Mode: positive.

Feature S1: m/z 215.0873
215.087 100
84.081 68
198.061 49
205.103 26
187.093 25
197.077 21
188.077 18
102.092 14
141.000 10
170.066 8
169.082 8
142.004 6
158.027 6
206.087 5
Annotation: Losses from the precursor: NH3 to 198.061, H2O to 197.077, HCN to 188.077, CO to 187.093. Small ions: 84.081 C5H10N+. RT 1.3 min.

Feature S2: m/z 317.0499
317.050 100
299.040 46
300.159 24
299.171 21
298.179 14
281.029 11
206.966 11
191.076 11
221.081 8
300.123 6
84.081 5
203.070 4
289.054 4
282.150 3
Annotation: Losses from the precursor: H2O to 299.040, 2 H2O to 281.029. Small ions: 84.081 C5H10N+. RT 1.3 min.

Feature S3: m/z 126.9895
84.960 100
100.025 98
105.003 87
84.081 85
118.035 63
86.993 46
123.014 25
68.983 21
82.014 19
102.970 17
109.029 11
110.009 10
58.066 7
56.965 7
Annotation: No confident match or formula. RT 1.3 min.

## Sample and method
Source: Mus musculus
Treatment: high-fat diet
Data set: The effect of Hyperoside in High-fat Fed mus on Metabolism
Keywords: hyperin, intestinal flora, transcriptomics, metabolomics
Accession: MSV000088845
